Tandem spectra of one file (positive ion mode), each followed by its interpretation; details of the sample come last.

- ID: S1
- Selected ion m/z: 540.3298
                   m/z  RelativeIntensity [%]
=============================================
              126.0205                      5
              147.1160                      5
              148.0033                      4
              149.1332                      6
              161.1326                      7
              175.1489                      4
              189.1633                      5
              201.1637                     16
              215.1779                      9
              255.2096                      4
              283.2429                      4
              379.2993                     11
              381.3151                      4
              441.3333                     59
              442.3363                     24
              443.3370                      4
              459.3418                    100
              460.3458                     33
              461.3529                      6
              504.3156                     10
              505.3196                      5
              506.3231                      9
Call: Best ion formula, uncertain: C29H50NO6S+. Confidence 0.65. Retention 5.4 min.
Annotated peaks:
- m/z 504.3156 C29H46NO4S+
- m/z 459.3418 C29H47O4+
- m/z 441.3333 C29H45O3+
- m/z 215.1779 C16H23+
- m/z 201.1637 C15H21+
- m/z 189.1633 C14H21+
- m/z 175.1489 C13H19+
- m/z 161.1326 C12H17+
- m/z 149.1332 C11H17+
- m/z 147.1160 C11H15+
- m/z 126.0205 C2H8NO3S+

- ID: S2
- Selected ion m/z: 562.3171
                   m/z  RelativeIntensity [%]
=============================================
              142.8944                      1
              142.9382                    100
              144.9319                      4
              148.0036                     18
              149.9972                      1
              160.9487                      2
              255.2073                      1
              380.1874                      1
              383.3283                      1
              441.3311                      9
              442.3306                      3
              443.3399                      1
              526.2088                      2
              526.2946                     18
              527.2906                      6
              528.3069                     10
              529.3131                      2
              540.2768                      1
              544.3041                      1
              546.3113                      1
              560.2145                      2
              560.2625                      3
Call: The ion is C29H49NNaO6S+. This scan alone may not settle the call. Retention 5.4 min.

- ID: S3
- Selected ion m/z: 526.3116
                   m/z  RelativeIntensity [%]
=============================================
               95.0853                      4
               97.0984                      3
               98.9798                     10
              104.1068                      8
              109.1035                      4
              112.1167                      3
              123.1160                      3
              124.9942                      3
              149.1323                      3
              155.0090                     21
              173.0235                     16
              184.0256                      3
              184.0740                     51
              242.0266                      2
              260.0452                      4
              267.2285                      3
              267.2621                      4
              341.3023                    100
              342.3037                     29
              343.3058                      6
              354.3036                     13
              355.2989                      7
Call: A weak lead: LPS 18:0, C24H48NO9P, [M+H]+. Confidence 0.56. Retention 6.5 min.
Annotated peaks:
- m/z 341.3023 C21H41O3+
- m/z 155.0090 C3H8O5P+
- m/z 104.1068 C5H14NO+
- m/z 95.0853 C7H11+

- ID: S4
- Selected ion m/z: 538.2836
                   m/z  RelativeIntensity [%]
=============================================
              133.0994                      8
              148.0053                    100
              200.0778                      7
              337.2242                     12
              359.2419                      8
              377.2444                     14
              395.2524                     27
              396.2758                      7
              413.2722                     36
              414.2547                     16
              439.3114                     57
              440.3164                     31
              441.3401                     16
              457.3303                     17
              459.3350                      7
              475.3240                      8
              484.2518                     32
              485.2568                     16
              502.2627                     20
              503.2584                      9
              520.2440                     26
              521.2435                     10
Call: Best ion formula, uncertain: C26H45NNaO7S+. Likely class: Steroids and steroid derivatives. Confidence 0.54. Retention 5.2 min.
Annotated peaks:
- m/z 440.3164 C26H43NNaO3+
- m/z 200.0778 C5H14NO7+

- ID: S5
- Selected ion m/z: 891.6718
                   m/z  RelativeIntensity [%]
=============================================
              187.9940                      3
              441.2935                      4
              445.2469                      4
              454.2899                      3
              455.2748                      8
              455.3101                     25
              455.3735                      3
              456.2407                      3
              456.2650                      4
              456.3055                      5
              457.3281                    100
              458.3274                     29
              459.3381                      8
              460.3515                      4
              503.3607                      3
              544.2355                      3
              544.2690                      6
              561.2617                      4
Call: Best ion formula, uncertain: C54H92NaO8+. Likely class: Steroids and steroid derivatives. Confidence 0.73. Retention 5.6 min.
Annotated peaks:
- m/z 455.3101 C27H44NaO4+
- m/z 441.2935 C26H42NaO4+

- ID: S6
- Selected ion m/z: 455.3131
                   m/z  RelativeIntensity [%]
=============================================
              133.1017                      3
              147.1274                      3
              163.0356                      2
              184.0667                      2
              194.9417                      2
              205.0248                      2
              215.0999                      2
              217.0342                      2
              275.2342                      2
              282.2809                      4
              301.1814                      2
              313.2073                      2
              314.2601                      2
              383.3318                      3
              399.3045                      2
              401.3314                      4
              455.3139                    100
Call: Best ion formula, uncertain: C29H43O4+. This scan alone may not settle the call. Retention 6.0 min.

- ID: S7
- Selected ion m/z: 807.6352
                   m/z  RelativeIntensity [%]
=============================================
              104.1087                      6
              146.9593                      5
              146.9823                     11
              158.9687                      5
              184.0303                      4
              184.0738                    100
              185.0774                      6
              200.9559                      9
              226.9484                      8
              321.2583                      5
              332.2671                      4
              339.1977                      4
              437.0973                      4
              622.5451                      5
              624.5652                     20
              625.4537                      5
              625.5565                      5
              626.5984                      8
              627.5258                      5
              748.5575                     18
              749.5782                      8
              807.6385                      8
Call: Best ion formula, uncertain: C45H89N2NaO6P+. Confidence 0.65. Retention 7.7 min.
Annotated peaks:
- m/z 807.6385 C45H89N2NaO6P+ (precursor)
- m/z 749.5782 C43H83NaO6P+
- m/z 748.5575 C42H80NNaO6P+
- m/z 321.2583 C24H33+
- m/z 200.9559 C4H3NaO6P+
- m/z 146.9823 C2H5NaO4P+

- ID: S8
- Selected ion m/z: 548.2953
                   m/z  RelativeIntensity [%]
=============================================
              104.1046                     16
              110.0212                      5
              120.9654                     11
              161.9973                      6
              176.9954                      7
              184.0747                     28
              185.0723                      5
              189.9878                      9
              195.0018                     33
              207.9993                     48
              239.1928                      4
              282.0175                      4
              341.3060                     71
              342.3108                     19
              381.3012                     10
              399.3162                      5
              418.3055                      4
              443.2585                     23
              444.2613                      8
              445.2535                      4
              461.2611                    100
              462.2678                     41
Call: A weak lead: LPS 18:0, C24H48NO9P, [M+Na]+. Confidence 0.59. Retention 6.5 min.
Annotated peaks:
- m/z 381.3012 C23H41O4+
- m/z 341.3060 C21H41O3+
- m/z 195.0018 C3H9NaO6P+
- m/z 110.0212 C3H5NNaO2+

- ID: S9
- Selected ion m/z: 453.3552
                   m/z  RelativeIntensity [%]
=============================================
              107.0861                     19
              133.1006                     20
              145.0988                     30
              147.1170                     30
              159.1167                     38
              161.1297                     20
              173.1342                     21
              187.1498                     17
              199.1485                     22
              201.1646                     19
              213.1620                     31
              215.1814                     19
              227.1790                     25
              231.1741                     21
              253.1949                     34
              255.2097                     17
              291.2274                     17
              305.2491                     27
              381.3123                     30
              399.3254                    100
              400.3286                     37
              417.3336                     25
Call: Likely Latimerol, CC(CCCC(CO)CO)C1CCC2C3C(O)CC4CC(O)CCC4(C)C3CC(O)C12C or a close isomer (C27H48O5, [M+H]+). Likely class: Steroids and steroid derivatives. Confidence 0.87. Retention 5.1 min.
Annotated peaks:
- m/z 417.3336 C27H45O3+
- m/z 399.3254 C27H43O2+
- m/z 381.3123 C27H41O+
- m/z 305.2491 C20H33O2+
- m/z 231.1741 C16H23O+
- m/z 227.1790 C17H23+
- m/z 213.1620 C16H21+
- m/z 201.1646 C15H21+
- m/z 199.1485 C15H19+
- m/z 159.1167 C12H15+
- m/z 147.1170 C11H15+
- m/z 133.1006 C10H13+
- m/z 107.0861 C8H11+

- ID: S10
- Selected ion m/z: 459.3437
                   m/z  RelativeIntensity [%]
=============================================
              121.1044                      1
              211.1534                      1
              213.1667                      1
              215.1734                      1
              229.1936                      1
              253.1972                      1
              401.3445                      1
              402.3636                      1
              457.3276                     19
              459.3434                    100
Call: Best ion formula, uncertain: C29H47O4+. This scan alone may not settle the call. Retention 5.7 min.

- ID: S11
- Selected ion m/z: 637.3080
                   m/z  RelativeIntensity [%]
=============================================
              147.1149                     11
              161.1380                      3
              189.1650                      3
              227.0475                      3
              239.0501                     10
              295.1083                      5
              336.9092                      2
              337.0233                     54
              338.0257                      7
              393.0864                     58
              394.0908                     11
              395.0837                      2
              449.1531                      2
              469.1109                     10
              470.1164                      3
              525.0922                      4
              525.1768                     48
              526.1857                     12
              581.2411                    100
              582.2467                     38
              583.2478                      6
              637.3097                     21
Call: Best ion formula, uncertain: C33H51O8P2+. Confidence 0.58. Retention 7.5 min.
Candidates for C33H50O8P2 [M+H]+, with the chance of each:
- CC(C)(C)c1ccc(OP2(=O)OCC3(CO2)COP(=O)(Oc2ccc(C(C)(C)C)cc2C(C)(C)C)OC3)c(C(C)(C)C)c1 0.47
- not listed 0.53
Annotated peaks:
- m/z 637.3097 C33H51O8P2+ (precursor)
- m/z 581.2411 C29H43O8P2+
- m/z 525.1768 C25H35O8P2+
- m/z 393.0864 C15H23O8P2+

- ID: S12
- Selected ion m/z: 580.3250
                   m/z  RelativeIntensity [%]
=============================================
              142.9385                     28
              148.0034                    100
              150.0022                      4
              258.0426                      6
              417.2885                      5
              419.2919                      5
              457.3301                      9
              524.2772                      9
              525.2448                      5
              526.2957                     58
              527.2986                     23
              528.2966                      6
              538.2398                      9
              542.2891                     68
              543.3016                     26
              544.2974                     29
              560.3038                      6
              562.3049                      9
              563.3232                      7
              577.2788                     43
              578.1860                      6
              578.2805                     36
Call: C29H51NNaO7S+; most likely C29H51NO7S as [M+Na]+. No structure assigned. Likely class: Steroids and steroid derivatives. Confidence 0.77. Retention 5.0 min.
Candidates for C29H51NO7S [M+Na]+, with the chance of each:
- CC(CCCC(C)C1CCC2C3C(O)CC4CC(O)CCC4(C)C3CC(O)C12C)C(=O)NCCS(=O)(=O)O 0.15
- CC(CCCC(C)C1CCC2C3C(O)CC4CC(O)CC(O)C4(C)C3CCC12C)C(=O)NCCS(=O)(=O)O 0.04
- not listed 0.81

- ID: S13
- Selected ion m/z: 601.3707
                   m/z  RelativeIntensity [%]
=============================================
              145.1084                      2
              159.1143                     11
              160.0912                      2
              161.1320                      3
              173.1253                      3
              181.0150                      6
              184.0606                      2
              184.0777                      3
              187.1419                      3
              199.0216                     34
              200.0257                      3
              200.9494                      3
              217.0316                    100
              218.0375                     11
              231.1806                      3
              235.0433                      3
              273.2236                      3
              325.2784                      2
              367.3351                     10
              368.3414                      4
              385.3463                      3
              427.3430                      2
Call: C33H54NaO8+; most likely C33H54O8 as [M+Na]+. No structure assigned. Likely class: Steroids and steroid derivatives. Confidence 0.89. Retention 6.6 min.
Annotated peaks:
- m/z 217.0316 C6H10NaO7+

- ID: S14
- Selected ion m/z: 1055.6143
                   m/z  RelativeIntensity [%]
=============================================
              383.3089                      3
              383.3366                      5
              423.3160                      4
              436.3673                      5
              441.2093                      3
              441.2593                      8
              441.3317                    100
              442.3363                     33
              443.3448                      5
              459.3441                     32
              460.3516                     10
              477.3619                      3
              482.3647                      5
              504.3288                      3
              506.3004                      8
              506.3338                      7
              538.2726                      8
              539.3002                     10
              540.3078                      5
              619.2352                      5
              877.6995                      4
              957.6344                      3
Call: C54H96NaO14S2+; most likely C27H48O7S as [2M+Na]+. No structure assigned. Likely class: Steroids and steroid derivatives. Another ion of the same compound would help confirm this. Confidence 0.79. Retention 5.5 min.
Annotated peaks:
- m/z 443.3448 C27H48NaO3+
- m/z 383.3366 C24H47OS+

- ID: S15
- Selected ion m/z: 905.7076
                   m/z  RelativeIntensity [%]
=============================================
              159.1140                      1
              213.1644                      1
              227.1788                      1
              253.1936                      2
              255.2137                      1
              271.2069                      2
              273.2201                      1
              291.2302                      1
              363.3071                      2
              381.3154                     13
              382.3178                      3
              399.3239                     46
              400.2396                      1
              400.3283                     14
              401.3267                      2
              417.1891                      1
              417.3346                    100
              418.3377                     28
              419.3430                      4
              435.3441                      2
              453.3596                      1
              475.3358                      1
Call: Likely 5beta-cholestane-3alpha,7alpha,12alpha,24,26-pentol, CC(CO)C(O)CCC(C)C1CCC2C3C(O)CC4CC(O)CCC4(C)C3CC(O)C12C or a close isomer (C27H48O5, [2M+H]+). Likely class: Steroids and steroid derivatives. Another ion of the same compound would help confirm this. Confidence 0.85. Retention 5.1 min.
Annotated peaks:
- m/z 417.3346 C27H45O3+
- m/z 399.3239 C27H43O2+
- m/z 381.3154 C27H41O+

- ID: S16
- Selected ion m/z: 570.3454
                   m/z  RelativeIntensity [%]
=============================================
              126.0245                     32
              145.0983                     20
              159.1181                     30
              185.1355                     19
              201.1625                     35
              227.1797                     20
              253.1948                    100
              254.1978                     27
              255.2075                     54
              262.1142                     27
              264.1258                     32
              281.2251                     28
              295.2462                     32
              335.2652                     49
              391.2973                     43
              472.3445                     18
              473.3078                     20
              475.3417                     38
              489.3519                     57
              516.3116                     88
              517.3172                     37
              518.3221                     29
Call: C30H52NO7S+; most likely C30H51NO7S as [M+H]+. No structure assigned. Likely class: Steroids and steroid derivatives. Confidence 0.76. Retention 5.0 min.
Candidates, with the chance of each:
- CC(C=CC(C)C1CCC2C3C(O)CC4CC(O)CCC4(C)C3CC(O)C12C)C(C)C(=O)NCCS(=O)(=O)O as [M+H]+ (in silico) 0.10
- CC(CCC(C)(O)C(C)C(=O)NCCS(=O)(=O)O)C1CCC2C3C(O)CC4CC(O)CCC4(C)C3CC(O)C12C as [M+H-H2O]+ (in silico) 0.04
- not listed 0.86
Annotated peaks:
- m/z 516.3116 C30H46NO4S+
- m/z 489.3519 C30H49O5+
- m/z 473.3078 C29H45O3S+
- m/z 391.2973 C28H39O+
- m/z 295.2462 C19H35S+
- m/z 281.2251 C21H29+
- m/z 264.1258 C11H22NO4S+
- m/z 253.1948 C19H25+
- m/z 227.1797 C17H23+
- m/z 201.1625 C15H21+
- m/z 185.1355 C11H21S+
- m/z 159.1181 C12H15+

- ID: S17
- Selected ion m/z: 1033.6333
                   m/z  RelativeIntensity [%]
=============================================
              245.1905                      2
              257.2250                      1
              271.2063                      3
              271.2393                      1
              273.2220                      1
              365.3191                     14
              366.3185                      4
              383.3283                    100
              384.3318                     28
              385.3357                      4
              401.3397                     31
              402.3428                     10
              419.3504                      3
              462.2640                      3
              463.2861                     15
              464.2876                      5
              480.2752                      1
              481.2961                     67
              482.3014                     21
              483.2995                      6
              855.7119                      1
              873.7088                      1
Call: Best ion formula, uncertain: C54H97O14S2+. Confidence 0.57. Retention 5.4 min.
Annotated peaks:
- m/z 401.3397 C27H45O2+
- m/z 383.3283 C27H43O+
- m/z 365.3191 C27H41+

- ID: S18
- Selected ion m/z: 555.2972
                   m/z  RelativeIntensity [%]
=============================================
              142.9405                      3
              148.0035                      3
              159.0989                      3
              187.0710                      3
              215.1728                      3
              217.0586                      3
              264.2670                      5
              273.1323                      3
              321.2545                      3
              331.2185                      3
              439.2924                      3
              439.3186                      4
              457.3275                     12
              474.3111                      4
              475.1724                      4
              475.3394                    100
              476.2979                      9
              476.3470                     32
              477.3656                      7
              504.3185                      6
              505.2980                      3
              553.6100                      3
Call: C27H48NaO8S+; most likely C27H48O8S as [M+Na]+. No structure assigned. Likely class: Steroids and steroid derivatives. Confidence 0.79. Retention 5.2 min.
Annotated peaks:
- m/z 475.3394 C27H48NaO5+
- m/z 457.3275 C27H46NaO4+

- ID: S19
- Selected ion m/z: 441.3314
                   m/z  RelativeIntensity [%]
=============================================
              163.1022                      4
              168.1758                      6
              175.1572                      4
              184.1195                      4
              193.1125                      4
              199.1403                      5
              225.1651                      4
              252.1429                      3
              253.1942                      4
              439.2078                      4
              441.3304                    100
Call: Best ion formula, uncertain: C27H46NaO3+. This scan alone may not settle the call. Retention 5.4 min.

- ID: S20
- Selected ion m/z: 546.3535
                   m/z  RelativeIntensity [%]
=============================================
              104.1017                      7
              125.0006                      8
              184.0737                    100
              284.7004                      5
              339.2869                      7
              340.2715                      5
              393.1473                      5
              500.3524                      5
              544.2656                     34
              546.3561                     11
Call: C28H53NO7P+; most likely C28H52NO7P as [M+H]+. No structure assigned. Likely class: Glycerophospholipids. Confidence 0.92. Retention 5.9 min.
Annotated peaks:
- m/z 546.3561 C28H53NO7P+ (precursor)
- m/z 500.3524 C27H51NO5P+
- m/z 339.2869 C21H39O3+
- m/z 125.0006 C2H6O4P+

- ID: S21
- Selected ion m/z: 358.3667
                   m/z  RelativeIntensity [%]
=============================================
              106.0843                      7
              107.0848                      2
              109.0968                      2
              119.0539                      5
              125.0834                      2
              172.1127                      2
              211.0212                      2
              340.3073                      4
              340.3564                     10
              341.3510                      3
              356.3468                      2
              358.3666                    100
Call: Best ion formula, uncertain: C22H48NO2+. Retention 6.1 min.

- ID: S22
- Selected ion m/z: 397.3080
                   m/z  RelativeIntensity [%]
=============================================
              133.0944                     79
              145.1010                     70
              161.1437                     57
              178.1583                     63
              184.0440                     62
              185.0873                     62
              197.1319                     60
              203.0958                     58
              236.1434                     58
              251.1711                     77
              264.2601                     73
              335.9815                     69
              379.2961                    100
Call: Best ion formula, uncertain: C27H41O2+. This scan alone may not settle the call. Much of the strong signal is not assigned to this ion. Retention 6.8 min.

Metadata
Source given for the study: animalia
Mass spectrometer: maXis
Preparation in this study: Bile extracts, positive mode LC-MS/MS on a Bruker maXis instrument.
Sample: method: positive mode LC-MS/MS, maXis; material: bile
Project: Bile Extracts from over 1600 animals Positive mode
